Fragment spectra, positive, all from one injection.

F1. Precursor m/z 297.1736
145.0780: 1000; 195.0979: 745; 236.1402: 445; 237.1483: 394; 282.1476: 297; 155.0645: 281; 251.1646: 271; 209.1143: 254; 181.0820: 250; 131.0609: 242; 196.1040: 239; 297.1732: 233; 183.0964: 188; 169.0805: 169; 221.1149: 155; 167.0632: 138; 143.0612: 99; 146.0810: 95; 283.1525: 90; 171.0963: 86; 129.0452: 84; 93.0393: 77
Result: Not annotated. It comes off at 4.0 min.

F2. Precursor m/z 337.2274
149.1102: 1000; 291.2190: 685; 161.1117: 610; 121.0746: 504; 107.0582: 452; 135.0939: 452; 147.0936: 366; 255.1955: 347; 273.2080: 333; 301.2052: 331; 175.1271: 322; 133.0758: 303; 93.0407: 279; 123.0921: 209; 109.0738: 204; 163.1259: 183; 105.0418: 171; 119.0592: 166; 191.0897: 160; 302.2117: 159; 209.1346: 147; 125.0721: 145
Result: Neutral losses: 2 H2O to 301.2052. By mass alone: 133.0758 C8H9N2+, 123.0921 C7H11N2+. It comes off at 4.7 min.

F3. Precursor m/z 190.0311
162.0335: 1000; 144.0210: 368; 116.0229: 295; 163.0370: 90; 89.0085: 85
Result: Likely calcium adduct ion: CaC6H13NOCl+. It comes off at 1.5 min.

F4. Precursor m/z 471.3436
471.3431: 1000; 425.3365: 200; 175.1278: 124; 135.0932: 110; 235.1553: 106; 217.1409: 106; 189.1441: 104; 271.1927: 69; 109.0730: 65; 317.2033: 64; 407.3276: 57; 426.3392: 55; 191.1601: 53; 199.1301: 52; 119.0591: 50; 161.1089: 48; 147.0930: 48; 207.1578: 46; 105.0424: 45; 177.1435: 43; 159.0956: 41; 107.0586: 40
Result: Neutral losses: CH2O2 to 425.3365, CH2O2 + H2O to 407.3276. It comes off at 5.1 min.

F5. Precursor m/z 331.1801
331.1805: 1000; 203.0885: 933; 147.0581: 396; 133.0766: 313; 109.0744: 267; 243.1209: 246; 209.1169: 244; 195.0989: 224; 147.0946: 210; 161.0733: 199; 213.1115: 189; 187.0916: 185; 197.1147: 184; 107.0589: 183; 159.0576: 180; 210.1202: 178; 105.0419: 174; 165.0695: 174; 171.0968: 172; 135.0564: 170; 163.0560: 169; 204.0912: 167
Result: Not annotated. It comes off at 4.1 min.

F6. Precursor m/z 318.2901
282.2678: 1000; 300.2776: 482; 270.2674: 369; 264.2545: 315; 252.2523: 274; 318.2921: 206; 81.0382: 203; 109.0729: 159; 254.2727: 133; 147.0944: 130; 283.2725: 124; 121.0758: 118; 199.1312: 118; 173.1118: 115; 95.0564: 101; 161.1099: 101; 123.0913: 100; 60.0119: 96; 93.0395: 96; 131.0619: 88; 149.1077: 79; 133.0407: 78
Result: Neutral losses: 2 H2O to 282.2678, CH2O2 + H2O to 254.2727. By mass alone: 149.1077 C9H13N2+, 123.0913 C7H11N2+, 121.0758 C7H9N2+. It comes off at 4.7 min.

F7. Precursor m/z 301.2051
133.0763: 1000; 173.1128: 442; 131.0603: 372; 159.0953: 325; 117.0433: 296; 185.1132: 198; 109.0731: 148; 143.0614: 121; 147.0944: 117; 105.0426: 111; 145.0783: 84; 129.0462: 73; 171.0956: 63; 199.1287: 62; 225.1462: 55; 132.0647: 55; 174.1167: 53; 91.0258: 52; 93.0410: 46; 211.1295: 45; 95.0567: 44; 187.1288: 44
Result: No annotation. It comes off at 5.5 min.

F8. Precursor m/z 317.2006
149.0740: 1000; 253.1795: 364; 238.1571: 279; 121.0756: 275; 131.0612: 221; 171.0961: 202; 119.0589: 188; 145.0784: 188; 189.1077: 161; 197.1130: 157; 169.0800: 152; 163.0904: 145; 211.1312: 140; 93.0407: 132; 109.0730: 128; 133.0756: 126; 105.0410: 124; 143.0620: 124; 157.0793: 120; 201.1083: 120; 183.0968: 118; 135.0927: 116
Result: By mass alone: 133.0756 C8H9N2+, 121.0756 C7H9N2+. It comes off at 4.4 min.

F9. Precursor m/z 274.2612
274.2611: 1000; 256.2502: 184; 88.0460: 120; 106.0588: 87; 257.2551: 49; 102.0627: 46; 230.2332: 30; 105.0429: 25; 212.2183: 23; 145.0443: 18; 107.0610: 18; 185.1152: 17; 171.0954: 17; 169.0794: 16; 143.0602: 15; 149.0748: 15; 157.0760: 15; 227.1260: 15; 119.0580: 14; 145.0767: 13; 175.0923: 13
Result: Neutral losses: H2O to 256.2502. It comes off at 4.3 min.

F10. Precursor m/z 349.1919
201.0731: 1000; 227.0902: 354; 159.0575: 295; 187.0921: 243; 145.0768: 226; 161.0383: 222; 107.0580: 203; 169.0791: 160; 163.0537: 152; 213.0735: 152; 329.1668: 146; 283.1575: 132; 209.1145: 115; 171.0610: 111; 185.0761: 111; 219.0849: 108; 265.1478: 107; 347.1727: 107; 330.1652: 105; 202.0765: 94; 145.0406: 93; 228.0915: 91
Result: Tentative composition C22H25N2O2+. Another ion of the same compound would help confirm this. Some main peaks are unassigned, so the spectrum may be mixed. It comes off at 3.6 min.

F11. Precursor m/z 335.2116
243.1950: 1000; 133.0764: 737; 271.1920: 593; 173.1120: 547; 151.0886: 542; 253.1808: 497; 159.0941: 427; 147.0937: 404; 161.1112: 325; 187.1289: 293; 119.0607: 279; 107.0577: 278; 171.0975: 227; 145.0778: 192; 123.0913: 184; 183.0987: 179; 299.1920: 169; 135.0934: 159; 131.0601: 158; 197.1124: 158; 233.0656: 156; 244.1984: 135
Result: By mass alone: 133.0764 C8H9N2+, 131.0601 C8H7N2+, 123.0913 C7H11N2+, 119.0607 C7H7N2+. It comes off at 5.1 min.

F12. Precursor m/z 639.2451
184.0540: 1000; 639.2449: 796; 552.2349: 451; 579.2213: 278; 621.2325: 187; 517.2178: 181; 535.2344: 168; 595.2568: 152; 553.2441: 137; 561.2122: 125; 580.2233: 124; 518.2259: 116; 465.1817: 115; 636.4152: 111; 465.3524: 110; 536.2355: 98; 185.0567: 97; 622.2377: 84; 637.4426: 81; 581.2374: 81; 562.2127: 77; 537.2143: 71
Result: Likely formula C35H34N4O8 ([M+H]+, ion C35H35N4O8+). It comes off at 5.6 min.

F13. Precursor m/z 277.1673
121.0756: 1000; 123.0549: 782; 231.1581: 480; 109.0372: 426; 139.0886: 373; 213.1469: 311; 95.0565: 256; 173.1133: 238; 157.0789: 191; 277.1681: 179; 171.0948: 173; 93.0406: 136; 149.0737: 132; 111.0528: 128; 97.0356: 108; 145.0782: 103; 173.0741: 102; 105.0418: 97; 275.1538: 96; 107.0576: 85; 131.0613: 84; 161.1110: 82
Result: By mass alone: 123.0549 C6H7N2O+, 121.0756 C7H9N2+. It comes off at 4.0 min.

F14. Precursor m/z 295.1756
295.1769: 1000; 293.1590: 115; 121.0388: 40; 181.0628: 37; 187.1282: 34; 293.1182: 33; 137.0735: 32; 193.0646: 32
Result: Tentative composition C14H31O2S2+. This scan alone may not settle the call. It comes off at 3.3 min.

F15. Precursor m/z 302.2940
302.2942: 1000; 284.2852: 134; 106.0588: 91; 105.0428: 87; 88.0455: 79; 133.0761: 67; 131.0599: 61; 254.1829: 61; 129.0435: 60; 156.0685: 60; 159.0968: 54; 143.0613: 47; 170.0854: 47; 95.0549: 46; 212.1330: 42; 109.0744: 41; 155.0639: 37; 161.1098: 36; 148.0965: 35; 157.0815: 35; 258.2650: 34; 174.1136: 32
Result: No annotation. It comes off at 4.7 min.

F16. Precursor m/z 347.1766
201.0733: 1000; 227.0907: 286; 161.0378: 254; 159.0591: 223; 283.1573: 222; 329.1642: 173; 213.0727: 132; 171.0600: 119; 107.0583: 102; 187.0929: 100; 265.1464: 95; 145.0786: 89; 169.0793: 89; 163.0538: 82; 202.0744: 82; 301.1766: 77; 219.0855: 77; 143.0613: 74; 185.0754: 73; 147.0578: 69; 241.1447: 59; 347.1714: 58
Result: Neutral losses: H2O to 329.1642. It comes off at 3.6 min.

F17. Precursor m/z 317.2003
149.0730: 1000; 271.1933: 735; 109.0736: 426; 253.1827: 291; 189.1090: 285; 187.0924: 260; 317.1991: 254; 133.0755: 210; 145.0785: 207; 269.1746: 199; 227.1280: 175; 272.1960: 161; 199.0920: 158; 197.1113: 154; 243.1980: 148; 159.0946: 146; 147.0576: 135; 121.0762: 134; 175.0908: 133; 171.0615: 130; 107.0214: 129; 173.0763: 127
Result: Neutral losses: CH2O2 to 271.1933, CH2O2 + H2O to 253.1827. By mass alone: 121.0762 C7H9N2+. It comes off at 5.0 min.

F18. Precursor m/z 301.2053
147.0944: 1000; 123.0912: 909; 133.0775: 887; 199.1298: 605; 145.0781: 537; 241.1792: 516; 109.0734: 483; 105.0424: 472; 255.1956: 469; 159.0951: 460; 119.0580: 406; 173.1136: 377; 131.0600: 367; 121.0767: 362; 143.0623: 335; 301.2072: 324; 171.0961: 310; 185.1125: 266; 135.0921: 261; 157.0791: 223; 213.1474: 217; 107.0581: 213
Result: By mass alone: 123.0912 C7H11N2+. It comes off at 5.1 min.

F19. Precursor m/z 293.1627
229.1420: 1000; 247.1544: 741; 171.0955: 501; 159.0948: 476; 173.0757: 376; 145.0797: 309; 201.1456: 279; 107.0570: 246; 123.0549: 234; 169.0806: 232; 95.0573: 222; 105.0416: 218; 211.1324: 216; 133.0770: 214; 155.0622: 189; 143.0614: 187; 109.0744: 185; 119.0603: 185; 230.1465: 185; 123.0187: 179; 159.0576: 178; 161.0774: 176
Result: By mass alone: 123.0549 C6H7N2O+, 119.0603 C7H7N2+. It comes off at 3.6 min.

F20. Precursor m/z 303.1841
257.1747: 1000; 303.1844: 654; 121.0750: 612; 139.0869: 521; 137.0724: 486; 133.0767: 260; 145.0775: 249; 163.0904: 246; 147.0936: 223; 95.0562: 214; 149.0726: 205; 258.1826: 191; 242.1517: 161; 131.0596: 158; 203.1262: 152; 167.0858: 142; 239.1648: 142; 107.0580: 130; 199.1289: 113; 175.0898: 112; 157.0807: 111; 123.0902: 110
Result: By mass alone: 167.0858 C13H11+, 139.0869 C7H11N2O+. It comes off at 4.6 min.

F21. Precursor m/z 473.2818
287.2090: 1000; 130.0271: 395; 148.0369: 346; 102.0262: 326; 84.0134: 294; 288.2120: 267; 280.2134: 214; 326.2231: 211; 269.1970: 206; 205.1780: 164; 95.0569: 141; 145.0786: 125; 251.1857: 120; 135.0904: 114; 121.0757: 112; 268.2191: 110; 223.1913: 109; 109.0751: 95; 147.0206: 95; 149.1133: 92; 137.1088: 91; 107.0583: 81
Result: By mass alone: 121.0757 C7H9N2+. It comes off at 3.9 min.

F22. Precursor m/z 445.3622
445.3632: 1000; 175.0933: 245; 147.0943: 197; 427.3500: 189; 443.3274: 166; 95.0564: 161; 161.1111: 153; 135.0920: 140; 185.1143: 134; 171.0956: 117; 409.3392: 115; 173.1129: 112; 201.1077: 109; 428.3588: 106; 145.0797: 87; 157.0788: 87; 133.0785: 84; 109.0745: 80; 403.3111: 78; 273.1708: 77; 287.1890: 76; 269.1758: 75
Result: Neutral losses: H2O to 427.3500, 2 H2O to 409.3392. By mass alone: 135.0920 C8H11N2+. It comes off at 5.6 min.

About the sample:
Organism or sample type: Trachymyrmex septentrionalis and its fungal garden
Acquired on: impact HD
This injection: latitude and longitude as deposited: 34.69 N, 78.62 W; extract: dichloromethane:methanol 2:1; material: fungus garden
Data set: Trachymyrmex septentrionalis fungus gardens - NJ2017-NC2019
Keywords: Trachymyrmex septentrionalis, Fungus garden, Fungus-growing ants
